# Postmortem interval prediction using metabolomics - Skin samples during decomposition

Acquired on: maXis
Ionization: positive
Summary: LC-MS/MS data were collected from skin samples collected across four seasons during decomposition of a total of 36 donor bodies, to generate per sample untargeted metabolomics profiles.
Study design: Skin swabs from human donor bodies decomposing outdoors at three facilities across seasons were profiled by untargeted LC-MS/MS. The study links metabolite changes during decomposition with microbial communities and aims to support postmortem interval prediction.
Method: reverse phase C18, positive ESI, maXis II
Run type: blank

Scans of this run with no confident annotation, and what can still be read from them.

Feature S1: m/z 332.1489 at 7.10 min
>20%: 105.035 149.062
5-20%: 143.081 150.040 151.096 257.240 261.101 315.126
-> The ion is C18H22NO5+. Much of the strong signal is not assigned to this ion.

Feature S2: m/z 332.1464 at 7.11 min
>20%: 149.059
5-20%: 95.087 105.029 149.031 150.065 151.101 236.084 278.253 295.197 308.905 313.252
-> [M+NH4]+ of C18H18O5; best candidate, uncertain: Diethylene glycol dibenzoate, O=C(OCCOCCOC(=O)c1ccccc1)c1ccccc1. A better scan would help confirm this.
Structure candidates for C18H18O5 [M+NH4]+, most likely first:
Diethylene glycol dibenzoate, O=C(OCCOCCOC(=O)c1ccccc1)c1ccccc1, p=0.64
none of these, p=0.36
Annotated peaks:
149.059 C9H9O2+
95.087 C7H11+

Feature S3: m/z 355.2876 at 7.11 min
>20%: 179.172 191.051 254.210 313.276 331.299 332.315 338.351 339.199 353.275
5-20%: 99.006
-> Ion formula probably C21H39O4+. A better scan would help confirm this.

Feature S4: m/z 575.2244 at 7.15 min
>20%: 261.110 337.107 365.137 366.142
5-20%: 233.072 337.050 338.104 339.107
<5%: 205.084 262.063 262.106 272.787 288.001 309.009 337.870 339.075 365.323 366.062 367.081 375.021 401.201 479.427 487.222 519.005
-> Ion C31H36NaO9+, likely [M+Na]+ of C31H36O9; structure open.
Annotated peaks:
337.050 C13H14NaO9+
205.084 C10H14NaO3+

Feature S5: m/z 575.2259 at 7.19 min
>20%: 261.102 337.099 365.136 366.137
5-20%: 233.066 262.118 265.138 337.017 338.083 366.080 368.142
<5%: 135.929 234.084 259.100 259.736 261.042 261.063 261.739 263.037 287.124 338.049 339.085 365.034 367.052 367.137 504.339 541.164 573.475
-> Ion formula probably C31H36NaO9+. A better scan would help confirm this. Much of the strong signal is not assigned to this ion.

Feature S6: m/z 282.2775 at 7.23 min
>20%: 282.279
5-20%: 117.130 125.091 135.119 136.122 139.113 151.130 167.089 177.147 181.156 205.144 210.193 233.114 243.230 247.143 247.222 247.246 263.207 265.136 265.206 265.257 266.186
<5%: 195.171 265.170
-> The ion is C18H36NO+. A better scan would help confirm this.

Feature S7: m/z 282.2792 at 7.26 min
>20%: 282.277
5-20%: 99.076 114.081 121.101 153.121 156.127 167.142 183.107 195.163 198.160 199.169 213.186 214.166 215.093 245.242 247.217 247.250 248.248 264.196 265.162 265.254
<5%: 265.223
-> The ion is C18H36NO+. A better scan would help confirm this.

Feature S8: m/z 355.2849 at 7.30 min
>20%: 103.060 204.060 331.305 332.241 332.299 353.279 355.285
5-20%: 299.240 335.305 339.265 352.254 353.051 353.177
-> Ion formula probably C21H39O4+. A better scan would help confirm this.

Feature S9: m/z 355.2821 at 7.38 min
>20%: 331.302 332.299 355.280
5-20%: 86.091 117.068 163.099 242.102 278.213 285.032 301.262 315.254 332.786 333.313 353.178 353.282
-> Ion formula probably C21H39O4+. A better scan would help confirm this.

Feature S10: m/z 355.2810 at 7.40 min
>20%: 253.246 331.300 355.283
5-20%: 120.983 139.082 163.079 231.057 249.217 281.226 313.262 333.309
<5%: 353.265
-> Ion formula probably C21H39O4+. A better scan would help confirm this.

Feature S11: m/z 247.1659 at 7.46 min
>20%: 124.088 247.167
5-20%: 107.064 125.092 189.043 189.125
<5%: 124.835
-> The ion is C12H19N6+. A better scan would help confirm this.
Annotated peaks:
247.167 C12H19N6+ (precursor)
124.088 C6H10N3+

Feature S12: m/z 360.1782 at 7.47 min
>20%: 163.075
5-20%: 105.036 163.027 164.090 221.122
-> [M+NH4]+ of C20H22O5; best candidate, uncertain: Di(propylene glycol) dibenzoate, CC(COCC(C)OC(=O)c1ccccc1)OC(=O)c1ccccc1.
Structure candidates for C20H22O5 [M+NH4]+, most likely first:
Di(propylene glycol) dibenzoate, CC(COCC(C)OC(=O)c1ccccc1)OC(=O)c1ccccc1, p=0.51
2-(2-benzoyloxypropoxy)propyl benzoate, CC(COC(=O)c1ccccc1)OCC(C)OC(=O)c1ccccc1, p=0.21
2-(1-benzoyloxypropan-2-yloxy)propyl benzoate, CC(COC(=O)c1ccccc1)OC(C)COC(=O)c1ccccc1, p=0.11
3-(3-benzoyloxypropoxy)propyl benzoate, O=C(OCCCOCCCOC(=O)c1ccccc1)c1ccccc1, p=0.09
none of these, p=0.08
Annotated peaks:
163.075 C10H11O2+

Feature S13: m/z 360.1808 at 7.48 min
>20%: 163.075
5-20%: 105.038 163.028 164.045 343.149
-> Tentatively Di(propylene glycol) dibenzoate, CC(COCC(C)OC(=O)c1ccccc1)OC(=O)c1ccccc1 or a related isomer (C20H22O5, [M+NH4]+).
Structure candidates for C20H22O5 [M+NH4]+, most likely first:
Di(propylene glycol) dibenzoate, CC(COCC(C)OC(=O)c1ccccc1)OC(=O)c1ccccc1, p=0.20
3-(3-benzoyloxypropoxy)propyl benzoate, O=C(OCCCOCCCOC(=O)c1ccccc1)c1ccccc1, p=0.08
2-(2-benzoyloxypropoxy)propyl benzoate, CC(COC(=O)c1ccccc1)OCC(C)OC(=O)c1ccccc1, p=0.04
2-(1-benzoyloxypropan-2-yloxy)propyl benzoate, CC(COC(=O)c1ccccc1)OC(C)COC(=O)c1ccccc1, p=0.03
none of these, p=0.65
Annotated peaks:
163.075 C10H11O2+

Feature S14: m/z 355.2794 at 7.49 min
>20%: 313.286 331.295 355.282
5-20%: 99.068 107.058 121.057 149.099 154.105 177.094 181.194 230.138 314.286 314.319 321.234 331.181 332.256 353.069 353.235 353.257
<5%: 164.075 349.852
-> Ion formula probably C21H39O4+. A better scan would help confirm this.

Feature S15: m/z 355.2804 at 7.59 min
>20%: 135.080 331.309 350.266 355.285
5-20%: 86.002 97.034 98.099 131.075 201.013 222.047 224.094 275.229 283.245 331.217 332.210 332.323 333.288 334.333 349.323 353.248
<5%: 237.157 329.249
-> Ion formula probably C21H39O4+. A better scan would help confirm this.

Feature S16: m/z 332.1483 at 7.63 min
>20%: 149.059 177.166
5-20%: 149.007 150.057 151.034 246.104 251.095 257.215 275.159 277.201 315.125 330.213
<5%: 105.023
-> Ion formula probably C18H22NO5+.
Annotated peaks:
315.125 C18H19O5+ loss of NH3
149.059 C9H9O2+

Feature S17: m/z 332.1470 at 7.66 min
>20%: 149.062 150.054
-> Ion formula probably C18H22NO5+. A better scan would help confirm this.
Annotated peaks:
150.054 C8H8NO2+
149.062 C9H9O2+

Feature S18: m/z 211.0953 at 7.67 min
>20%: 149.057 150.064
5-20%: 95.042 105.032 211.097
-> Ion formula probably C11H15O4+. Much of the strong signal is not assigned to this ion.

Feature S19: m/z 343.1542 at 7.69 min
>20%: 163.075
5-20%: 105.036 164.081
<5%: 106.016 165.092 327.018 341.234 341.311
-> [M+H]+ of C20H22O5; best candidate, uncertain: Di(propylene glycol) dibenzoate, CC(COCC(C)OC(=O)c1ccccc1)OC(=O)c1ccccc1. A better scan would help confirm this.
Structure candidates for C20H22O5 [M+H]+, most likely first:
Di(propylene glycol) dibenzoate, CC(COCC(C)OC(=O)c1ccccc1)OC(=O)c1ccccc1, p=0.56
2-(2-benzoyloxypropoxy)propyl benzoate, CC(COC(=O)c1ccccc1)OCC(C)OC(=O)c1ccccc1, p=0.06
3-(3-benzoyloxypropoxy)propyl benzoate, O=C(OCCCOCCCOC(=O)c1ccccc1)c1ccccc1, p=0.05
none of these, p=0.33
Annotated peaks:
163.075 C10H11O2+
